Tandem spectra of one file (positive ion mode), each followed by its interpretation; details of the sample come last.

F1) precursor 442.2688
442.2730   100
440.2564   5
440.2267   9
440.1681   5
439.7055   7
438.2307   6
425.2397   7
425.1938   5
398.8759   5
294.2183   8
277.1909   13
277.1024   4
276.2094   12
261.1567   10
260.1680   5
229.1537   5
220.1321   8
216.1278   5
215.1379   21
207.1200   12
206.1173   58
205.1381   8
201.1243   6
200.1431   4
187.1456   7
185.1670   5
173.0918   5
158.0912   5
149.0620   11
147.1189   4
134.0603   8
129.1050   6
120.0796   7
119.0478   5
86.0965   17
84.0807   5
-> Ion formula probably C25H36N3O4+. Retention time: 157 s.
Annotated peaks: 84.0807 = C5H10N+ | 86.0965 = C5H12N+ | 120.0796 = C8H10N+ | 134.0603 = C8H8NO+ | 158.0912 = C6H12N3O2+ | 173.0918 = C7H13N2O3+ | 200.1431 = C14H18N+ | 201.1243 = C9H17N2O3+ | 206.1173 = C12H16NO2+ | 215.1379 = C10H19N2O3+ | 220.1321 = C13H18NO2+ | 229.1537 = C11H21N2O3+ | 277.1909 = C16H25N2O2+ | 294.2183 = C16H28N3O2+ | 425.2397 = C25H33N2O4+ loss of NH3 | 442.2730 = C25H36N3O4+ (precursor)

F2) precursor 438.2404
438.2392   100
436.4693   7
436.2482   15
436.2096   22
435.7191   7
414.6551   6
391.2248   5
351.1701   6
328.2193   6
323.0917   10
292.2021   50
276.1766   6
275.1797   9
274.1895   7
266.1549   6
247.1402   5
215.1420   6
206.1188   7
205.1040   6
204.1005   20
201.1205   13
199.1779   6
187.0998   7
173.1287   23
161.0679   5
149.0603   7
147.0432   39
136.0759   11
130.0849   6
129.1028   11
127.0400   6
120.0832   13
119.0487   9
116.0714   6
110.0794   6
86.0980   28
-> [M+H]+ of C25H31N3O4; probably Dicoumaroyl Spermidine, O=C(C=Cc1ccc(O)cc1)NCCCCNCCCNC(=O)C=Cc1ccc(O)cc1 or a near isomer. Retention time: 162 s.
Annotated peaks: 116.0714 = C5H10NO2+ | 119.0487 = C8H7O+ | 127.0400 = C6H7O3+ | 129.1028 = C6H13N2O+ | 130.0849 = C6H12NO2+ | 136.0759 = C8H10NO+ | 147.0432 = C9H7O2+ | 149.0603 = C9H9O2+ | 173.1287 = C8H17N2O2+ | 204.1005 = C12H14NO2+ | 206.1188 = C12H16NO2+ | 215.1420 = C15H19O+ | 266.1549 = C18H20NO+ | 274.1895 = C16H24N3O+ | 275.1797 = C21H23+ | 292.2021 = C16H26N3O2+ | 351.1701 = C21H23N2O3+ loss of C4H9NO | 438.2392 = C25H32N3O4+ (precursor)
Possible structures for C25H31N3O4 [M+H]+ (probability): Dicoumaroyl Spermidine, O=C(C=Cc1ccc(O)cc1)NCCCCNCCCNC(=O)C=Cc1ccc(O)cc1, p=0.43 | NCCCNCCCCN(C(=O)C=Cc1ccc(O)cc1)C(=O)C=Cc1ccc(O)cc1, p=0.07 | NCCCCNCCCN(C(=O)C=Cc1ccc(O)cc1)C(=O)C=Cc1ccc(O)cc1, p=0.03 | other, p=0.47

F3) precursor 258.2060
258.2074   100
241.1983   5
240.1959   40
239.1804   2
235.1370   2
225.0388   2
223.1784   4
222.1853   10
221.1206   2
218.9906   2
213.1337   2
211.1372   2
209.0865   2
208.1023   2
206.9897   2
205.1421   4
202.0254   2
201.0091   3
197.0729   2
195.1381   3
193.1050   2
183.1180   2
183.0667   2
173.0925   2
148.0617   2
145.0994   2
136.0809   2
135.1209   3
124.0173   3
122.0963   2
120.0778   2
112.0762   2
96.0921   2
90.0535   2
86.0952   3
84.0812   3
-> C14H28NO3+; most likely C14H27NO3 as [M+H]+. No structure assigned. Retention time: 147 s.
Annotated peaks: 84.0812 = C5H10N+ | 86.0952 = C5H12N+ | 90.0535 = C3H8NO2+ | 112.0762 = C6H10NO+ | 122.0963 = C8H12N+ | 195.1381 = C12H19O2+ loss of C2H9NO | 222.1853 = C14H24NO+ loss of 2 H2O | 240.1959 = C14H26NO2+ loss of H2O | 258.2074 = C14H28NO3+ (precursor)

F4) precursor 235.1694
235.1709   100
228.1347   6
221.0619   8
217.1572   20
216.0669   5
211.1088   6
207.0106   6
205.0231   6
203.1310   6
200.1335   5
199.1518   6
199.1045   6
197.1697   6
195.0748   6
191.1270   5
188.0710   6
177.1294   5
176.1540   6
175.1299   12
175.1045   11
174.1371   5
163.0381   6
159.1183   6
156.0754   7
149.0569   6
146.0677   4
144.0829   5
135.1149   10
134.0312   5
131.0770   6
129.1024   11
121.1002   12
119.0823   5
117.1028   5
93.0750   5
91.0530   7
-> Neutral losses: H2O to 217.1572. No confident formula. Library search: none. Retention time: 143 s.

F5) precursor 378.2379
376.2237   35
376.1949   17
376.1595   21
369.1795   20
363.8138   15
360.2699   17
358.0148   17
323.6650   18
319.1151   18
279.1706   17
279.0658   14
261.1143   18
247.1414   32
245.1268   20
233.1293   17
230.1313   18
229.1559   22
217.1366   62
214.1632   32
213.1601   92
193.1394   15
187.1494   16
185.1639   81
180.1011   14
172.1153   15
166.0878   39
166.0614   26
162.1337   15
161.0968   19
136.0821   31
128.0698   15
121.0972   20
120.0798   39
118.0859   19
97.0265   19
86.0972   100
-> Ion formula probably C20H32N3O4+. Retention time: 166 s.
Annotated peaks: 86.0972 = C5H12N+ | 118.0859 = C5H12NO2+ | 120.0798 = C8H10N+ | 121.0972 = C4H13N2O2+ | 128.0698 = C6H10NO2+ | 161.0968 = C11H13O+ | 166.0614 = C7H8N3O2+ | 180.1011 = C10H14NO2+ | 185.1639 = C10H21N2O+ | 213.1601 = C11H21N2O2+ | 229.1559 = C11H21N2O3+ | 233.1293 = C13H17N2O2+ | 245.1268 = C14H17N2O2+ | 279.1706 = C15H23N2O3+ loss of C5H9NO
Possible structures for C20H31N3O4 [M+H]+ (probability): Leu-Val-Phe, CC(C)CC(N)C(=O)NC(C(=O)NC(Cc1ccccc1)C(=O)O)C(C)C, p=0.09 | Val-Ile-Phe, CCC(C)C(NC(=O)C(N)C(C)C)C(=O)NC(Cc1ccccc1)C(=O)O, p=0.08 | Ile-Val-Phe, CCC(C)C(N)C(=O)NC(C(=O)NC(Cc1ccccc1)C(=O)O)C(C)C, p=0.06 | Val-Leu-Phe, CC(C)CC(NC(=O)C(N)C(C)C)C(=O)NC(Cc1ccccc1)C(=O)O, p=0.04 | other, p=0.73

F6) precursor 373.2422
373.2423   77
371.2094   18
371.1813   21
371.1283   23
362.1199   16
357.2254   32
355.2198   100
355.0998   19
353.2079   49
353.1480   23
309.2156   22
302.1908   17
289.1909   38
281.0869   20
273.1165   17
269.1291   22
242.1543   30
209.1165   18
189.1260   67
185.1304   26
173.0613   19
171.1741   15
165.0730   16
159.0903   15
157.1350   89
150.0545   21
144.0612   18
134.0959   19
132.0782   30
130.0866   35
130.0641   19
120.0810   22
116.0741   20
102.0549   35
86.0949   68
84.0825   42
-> Ion formula probably C17H33N4O5+. This scan alone may not settle the call. Retention time: 155 s.

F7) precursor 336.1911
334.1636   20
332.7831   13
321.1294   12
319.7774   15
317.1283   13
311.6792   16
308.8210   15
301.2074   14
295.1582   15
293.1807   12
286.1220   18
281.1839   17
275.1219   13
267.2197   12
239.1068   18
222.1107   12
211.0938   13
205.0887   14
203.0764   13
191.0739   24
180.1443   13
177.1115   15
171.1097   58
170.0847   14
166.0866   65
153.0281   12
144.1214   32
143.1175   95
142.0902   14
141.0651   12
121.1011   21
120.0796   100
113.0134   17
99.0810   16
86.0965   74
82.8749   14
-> C17H26N3O4+; most likely C17H25N3O4 as [M+H]+. No structure assigned. Retention time: 165 s.
Annotated peaks: 86.0965 = C5H12N+ | 99.0810 = C6H11O+ | 120.0796 = C8H10N+ | 121.1011 = C9H13+ | 141.0651 = C6H9N2O2+ | 143.1175 = C7H15N2O+ | 153.0281 = C6H5N2O3+ | 166.0866 = C9H12NO2+ | 222.1107 = C12H16NO3+ | 239.1068 = C16H15O2+ loss of CH11N3O2 | 281.1839 = C15H25N2O3+ loss of C2HNO
Possible structures for C17H25N3O4 [M+H]+ (probability): Gly-Leu-Phe, CC(C)CC(NC(=O)CN)C(=O)NC(Cc1ccccc1)C(=O)O, p=0.29 | Leu-Gly-Phe, CC(C)CC(N)C(=O)NCC(=O)NC(Cc1ccccc1)C(=O)O, p=0.12 | Gly-Ile-Phe, CCC(C)C(NC(=O)CN)C(=O)NC(Cc1ccccc1)C(=O)O, p=0.06 | Ile-Gly-Phe, CCC(C)C(N)C(=O)NCC(=O)NC(Cc1ccccc1)C(=O)O, p=0.05 | other, p=0.48

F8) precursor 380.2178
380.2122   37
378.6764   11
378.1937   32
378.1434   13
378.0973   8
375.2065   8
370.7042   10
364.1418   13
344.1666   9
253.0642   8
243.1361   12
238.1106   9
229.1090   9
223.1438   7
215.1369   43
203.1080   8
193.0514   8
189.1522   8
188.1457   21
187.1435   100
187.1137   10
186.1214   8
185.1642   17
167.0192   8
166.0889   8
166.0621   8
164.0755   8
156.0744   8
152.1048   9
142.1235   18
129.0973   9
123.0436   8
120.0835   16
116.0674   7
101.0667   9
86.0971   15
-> C19H30N3O5+; most likely C19H29N3O5 as [M+H]+. No structure assigned. Retention time: 156 s.
Annotated peaks: 86.0971 = C5H12N+ | 123.0436 = C7H7O2+ | 142.1235 = C8H16NO+ | 185.1642 = C10H21N2O+ | 187.1435 = C9H19N2O2+ | 215.1369 = C10H19N2O3+ | 223.1438 = C12H19N2O2+
Possible structures for C19H29N3O5 [M+H]+ (probability): Thr-Ile-Phe, CCC(C)C(NC(=O)C(N)C(C)O)C(=O)NC(Cc1ccccc1)C(=O)O, p=0.20 | Thr-Leu-Phe, CC(C)CC(NC(=O)C(N)C(C)O)C(=O)NC(Cc1ccccc1)C(=O)O, p=0.09 | Leu-Thr-Phe, CC(C)CC(N)C(=O)NC(C(=O)NC(Cc1ccccc1)C(=O)O)C(C)O, p=0.03 | other, p=0.68

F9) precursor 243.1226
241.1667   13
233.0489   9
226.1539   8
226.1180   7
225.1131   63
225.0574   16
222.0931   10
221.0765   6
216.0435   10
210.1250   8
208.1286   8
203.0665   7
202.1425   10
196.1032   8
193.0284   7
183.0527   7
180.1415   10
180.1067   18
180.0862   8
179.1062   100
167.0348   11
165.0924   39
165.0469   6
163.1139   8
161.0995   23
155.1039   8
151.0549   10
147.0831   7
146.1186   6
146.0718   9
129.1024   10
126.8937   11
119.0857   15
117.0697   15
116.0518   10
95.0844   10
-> Neutral losses: H2O to 225.1131, CH2O2 + H2O to 179.1062. Fragments with one fitting formula: 119.0857 C9H11+. No confident formula. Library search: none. Retention time: 150 s.

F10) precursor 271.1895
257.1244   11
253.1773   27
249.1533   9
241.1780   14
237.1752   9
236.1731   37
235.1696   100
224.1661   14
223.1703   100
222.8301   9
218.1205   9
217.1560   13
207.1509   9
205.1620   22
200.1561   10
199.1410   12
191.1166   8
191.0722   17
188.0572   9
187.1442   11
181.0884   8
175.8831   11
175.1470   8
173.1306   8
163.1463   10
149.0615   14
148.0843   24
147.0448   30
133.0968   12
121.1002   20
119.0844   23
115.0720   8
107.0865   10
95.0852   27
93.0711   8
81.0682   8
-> C15H27O4+; most likely C15H26O4 as [M+H]+. No structure assigned. Retention time: 144 s.
Annotated peaks: 95.0852 = C7H11+ | 107.0865 = C8H11+ | 119.0844 = C9H11+ | 121.1002 = C9H13+ | 175.1470 = C13H19+ loss of C2H8O4 | 223.1703 = C14H23O2+ loss of CH4O2 | 235.1696 = C15H23O2+ loss of 2 H2O | 241.1780 = C14H25O3+ loss of CH2O | 253.1773 = C15H25O3+ loss of H2O

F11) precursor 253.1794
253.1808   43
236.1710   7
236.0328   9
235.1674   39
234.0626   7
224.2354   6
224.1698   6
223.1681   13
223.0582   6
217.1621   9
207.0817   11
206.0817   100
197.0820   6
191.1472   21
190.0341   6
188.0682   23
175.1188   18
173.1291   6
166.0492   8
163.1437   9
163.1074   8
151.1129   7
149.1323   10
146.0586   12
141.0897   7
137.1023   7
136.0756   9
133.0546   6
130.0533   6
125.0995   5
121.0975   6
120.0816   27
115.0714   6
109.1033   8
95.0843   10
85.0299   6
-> Neutral losses: H2O to 235.1674, CH2O to 223.1681. Fragments with one fitting formula: 149.1323 C11H17+. No confident formula. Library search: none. Retention time: 143 s.

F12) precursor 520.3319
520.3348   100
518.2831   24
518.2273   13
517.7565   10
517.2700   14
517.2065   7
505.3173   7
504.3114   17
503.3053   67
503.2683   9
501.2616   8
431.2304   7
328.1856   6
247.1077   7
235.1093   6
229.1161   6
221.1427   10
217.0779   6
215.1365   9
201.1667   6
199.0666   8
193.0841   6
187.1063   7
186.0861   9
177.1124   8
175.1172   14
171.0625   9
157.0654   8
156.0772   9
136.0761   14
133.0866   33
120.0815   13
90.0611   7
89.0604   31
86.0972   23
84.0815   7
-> Ion formula probably C22H50NO12+. Retention time: 157 s.
Annotated peaks: 89.0604 = C4H9O2+ | 133.0866 = C6H13O3+ | 157.0654 = C11H9O+ | 177.1124 = C8H17O4+ | 193.0841 = C11H13O3+ | 503.3053 = C22H47O12+ loss of NH3 | 520.3348 = C22H50NO12+ (precursor)

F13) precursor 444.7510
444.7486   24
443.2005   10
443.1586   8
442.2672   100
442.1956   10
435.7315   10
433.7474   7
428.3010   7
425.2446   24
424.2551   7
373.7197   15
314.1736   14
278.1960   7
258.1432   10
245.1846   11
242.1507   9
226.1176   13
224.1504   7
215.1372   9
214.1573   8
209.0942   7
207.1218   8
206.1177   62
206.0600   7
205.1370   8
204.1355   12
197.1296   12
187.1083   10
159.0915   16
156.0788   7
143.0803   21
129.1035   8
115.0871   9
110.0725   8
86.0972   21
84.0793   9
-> Fragments with one fitting formula: 115.0871 C5H11N2O+, 86.0972 C5H12N+, 84.0793 C5H10N+. No confident formula. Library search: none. Retention time: 156 s.

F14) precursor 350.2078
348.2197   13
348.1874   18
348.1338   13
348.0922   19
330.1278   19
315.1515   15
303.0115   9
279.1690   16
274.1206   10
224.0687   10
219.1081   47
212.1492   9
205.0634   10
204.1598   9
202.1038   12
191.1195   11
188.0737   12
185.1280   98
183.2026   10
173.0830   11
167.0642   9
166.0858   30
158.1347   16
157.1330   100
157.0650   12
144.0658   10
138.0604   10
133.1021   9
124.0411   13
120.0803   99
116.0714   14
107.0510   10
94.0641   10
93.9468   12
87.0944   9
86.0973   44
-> C18H28N3O4+; most likely C18H27N3O4 as [M+H]+. No structure assigned. Retention time: 164 s.
Annotated peaks: 86.0973 = C5H12N+ | 94.0641 = C6H8N+ | 116.0714 = C5H10NO2+ | 120.0803 = C8H10N+ | 133.1021 = C10H13+ | 144.0658 = C6H10NO3+ | 157.0650 = C11H9O+ | 157.1330 = C8H17N2O+ | 166.0858 = C9H12NO2+ | 185.1280 = C9H17N2O2+ | 204.1598 = C10H22NO3+ | 279.1690 = C15H23N2O3+ loss of C3H5NO
Possible structures for C18H27N3O4 [M+H]+ (probability): Ala-Leu-Phe, CC(C)CC(NC(=O)C(C)N)C(=O)NC(Cc1ccccc1)C(=O)O, p=0.14 | Leu-Ala-Phe, CC(C)CC(N)C(=O)NC(C)C(=O)NC(Cc1ccccc1)C(=O)O, p=0.10 | Ala-Ile-Phe, CCC(C)C(NC(=O)C(C)N)C(=O)NC(Cc1ccccc1)C(=O)O, p=0.09 | Ile-Ala-Phe, CCC(C)C(N)C(=O)NC(C)C(=O)NC(Cc1ccccc1)C(=O)O, p=0.05 | other, p=0.62

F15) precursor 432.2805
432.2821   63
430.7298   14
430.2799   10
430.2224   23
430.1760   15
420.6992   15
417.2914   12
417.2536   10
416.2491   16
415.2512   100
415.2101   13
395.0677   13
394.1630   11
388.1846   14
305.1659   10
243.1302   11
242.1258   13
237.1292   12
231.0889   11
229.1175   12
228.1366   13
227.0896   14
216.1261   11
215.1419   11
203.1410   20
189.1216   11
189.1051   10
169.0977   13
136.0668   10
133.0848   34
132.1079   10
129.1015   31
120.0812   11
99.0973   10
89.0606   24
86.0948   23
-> Ion formula probably C18H42NO10+. This scan alone may not settle the call. Retention time: 144 s.

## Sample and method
Organism or sample type: Mus musculus
Mass spectrometer: maXis
Material: cecum
Dataset: CalTech murine model autism study
Repository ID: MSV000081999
